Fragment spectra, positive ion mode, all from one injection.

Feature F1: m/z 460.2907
84.0446	24	C4H6NO+
89.0553	7
116.0166	8
119.0872	6	C9H11+
125.0919	7
130.0500	100	C5H8NO3+
148.0604	70	C5H10NO4+
162.0096	6
178.0932	7
185.1014	7
196.0662	9
197.1243	7
213.1408	13
227.0637	7
229.1895	8
246.0453	10
251.2305	8
255.1534	7
257.1648	8
259.2167	10
277.2180	15	C18H29O2+
281.1237	7	C11H21O8+
283.0938	7
295.0248	9
295.2302	31
306.0668	7
309.0467	8
317.1593	7	C15H25O7+
323.1862	10
331.1280	10
367.1244	9
381.0565	7
399.1114	12
442.2711	39
448.7235	10
458.1873	7
Identity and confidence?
Best ion formula, uncertain: C23H42NO8+. This scan alone may not settle the call. RT 4.2 min.

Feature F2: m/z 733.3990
133.0968	8
147.1221	8
159.1152	9	C12H15+
163.0594	37	C6H11O5+
169.1025	9	C13H13+
201.1680	9
221.1240	8
241.1883	8
271.0561	15
325.1050	7	C19H17O5+
337.2514	27	C24H33O+
348.2820	7
355.2610	75	C24H35O2+
356.2622	12
358.2660	7
371.2458	7	C20H35O6+
373.1485	9	C17H25O9+
373.2748	100	C24H37O3+
374.2857	10
386.1834	10
391.2910	48
392.2402	8
392.3002	11
408.2822	13
446.7199	7
457.2405	9	C23H37O9+
467.7082	12
489.4019	9
552.9479	8
575.7018	8
583.6354	8
601.6570	9
640.9841	8
666.1072	9
725.6511	13
730.8660	8
What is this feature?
Best ion formula, uncertain: C36H61O15+. RT 4.3 min.
Chance of each structure for C36H60O15 [M+H]+: 8% CC(CCC(=O)O)C1CCC2C3C(OC4OC(CO)C(O)C(O)C4O)CC4CC(O)CCC4(C)C3CC(OC3OC(CO)C(O)C(O)C3O)C12C; 3% CC(CCC(=O)OC1OC(COC2OC(CO)C(O)C(O)C2O)C(O)C(O)C1O)C1CCC2C3C(O)CC4CC(O)CCC4(C)C3CC(O)C12C (in silico); 89% other

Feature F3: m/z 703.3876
127.0353	9
161.1363	10
163.0620	17
183.1195	9
225.1537	9
231.1342	9
247.1821	9
271.0723	14	C19H11O2+
277.0929	11	C11H17O8+
296.1054	12
313.0937	9	C14H17O8+
313.2153	16	C21H29O2+
337.2529	12	C24H33O+
339.1209	11	C20H19O5+
343.2754	9
345.0319	9
346.0161	10
355.2622	100	C24H35O2+
356.2675	37
367.1944	10	C16H31O9+
371.2750	9
373.2701	69	C24H37O3+
374.2764	14
391.2830	73	C24H39O4+
409.2945	52	C24H41O5+
472.0067	12
481.0648	9
483.2102	11	C20H35O13+
525.4949	9
531.2703	9	C22H43O14+
542.3365	9
561.5449	11
575.2691	16	C27H43O13+
689.8290	10
691.7150	12
699.8076	9
Annotation?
Best ion formula, uncertain: C35H59O14+. RT 4.3 min.

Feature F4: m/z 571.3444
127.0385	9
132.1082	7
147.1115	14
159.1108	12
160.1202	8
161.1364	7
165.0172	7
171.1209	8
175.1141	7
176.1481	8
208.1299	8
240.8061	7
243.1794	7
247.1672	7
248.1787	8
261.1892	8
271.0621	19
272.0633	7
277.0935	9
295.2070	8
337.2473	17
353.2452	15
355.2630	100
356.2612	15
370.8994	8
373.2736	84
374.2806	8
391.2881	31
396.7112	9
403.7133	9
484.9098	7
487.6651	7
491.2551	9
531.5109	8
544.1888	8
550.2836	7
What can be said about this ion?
Best ion formula, uncertain: C30H51O10+. Much of the strong signal is not assigned to this ion. RT 4.4 min.

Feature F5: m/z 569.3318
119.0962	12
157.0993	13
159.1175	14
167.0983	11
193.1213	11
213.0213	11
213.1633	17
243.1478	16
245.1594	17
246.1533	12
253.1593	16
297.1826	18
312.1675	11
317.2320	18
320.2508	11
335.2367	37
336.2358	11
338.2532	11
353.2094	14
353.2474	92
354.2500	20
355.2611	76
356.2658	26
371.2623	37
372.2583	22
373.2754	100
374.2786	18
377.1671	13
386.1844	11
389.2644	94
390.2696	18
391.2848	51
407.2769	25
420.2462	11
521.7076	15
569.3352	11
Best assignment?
Precursor loses C6H10O5 to 407.2769, C6H12O6 to 389.2644. No formula scored well. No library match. RT 4.4 min.

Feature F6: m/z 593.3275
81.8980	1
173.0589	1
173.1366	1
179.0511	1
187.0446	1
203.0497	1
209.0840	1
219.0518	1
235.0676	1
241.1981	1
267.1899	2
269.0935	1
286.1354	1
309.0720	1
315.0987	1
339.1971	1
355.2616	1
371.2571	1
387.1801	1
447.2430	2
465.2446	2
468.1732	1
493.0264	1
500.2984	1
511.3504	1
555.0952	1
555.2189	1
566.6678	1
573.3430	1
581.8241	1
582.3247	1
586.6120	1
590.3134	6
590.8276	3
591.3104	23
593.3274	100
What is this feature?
Best ion formula, uncertain: C33H45N4O6+. This scan alone may not settle the call. RT 4.5 min.

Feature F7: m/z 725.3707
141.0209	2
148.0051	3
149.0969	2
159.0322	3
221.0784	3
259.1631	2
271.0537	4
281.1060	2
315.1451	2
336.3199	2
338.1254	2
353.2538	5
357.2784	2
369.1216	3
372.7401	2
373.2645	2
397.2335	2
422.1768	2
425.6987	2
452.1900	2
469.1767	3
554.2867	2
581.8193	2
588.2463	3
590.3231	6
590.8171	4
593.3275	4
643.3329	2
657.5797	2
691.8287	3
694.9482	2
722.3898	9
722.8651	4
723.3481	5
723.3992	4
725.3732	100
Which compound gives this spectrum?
The ion is C35H58NaO14+. This ion alone may not settle the call. RT 4.5 min.

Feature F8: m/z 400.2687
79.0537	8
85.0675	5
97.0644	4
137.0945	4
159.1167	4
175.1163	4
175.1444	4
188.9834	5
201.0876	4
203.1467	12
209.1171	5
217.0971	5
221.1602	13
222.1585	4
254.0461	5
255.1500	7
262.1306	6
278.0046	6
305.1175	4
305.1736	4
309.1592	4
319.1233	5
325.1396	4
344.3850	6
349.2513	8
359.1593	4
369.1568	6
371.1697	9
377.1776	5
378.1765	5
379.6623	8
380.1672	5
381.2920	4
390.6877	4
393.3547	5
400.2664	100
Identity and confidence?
Best ion formula, uncertain: C21H38NO6+. This scan alone may not settle the call. RT 4.5 min.

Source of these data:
Organism or sample type: Mus musculus
Mass spectrometer: maXis
This injection: time: 6 months; method: reverse phase C18, ESI positive, maXis Impact HD; extract: ethanol-water (9:1); material: feces; strain: C57Bl/6; treatment: normal chow diet; health: NASH, HCC; antibiotics: none
Dataset: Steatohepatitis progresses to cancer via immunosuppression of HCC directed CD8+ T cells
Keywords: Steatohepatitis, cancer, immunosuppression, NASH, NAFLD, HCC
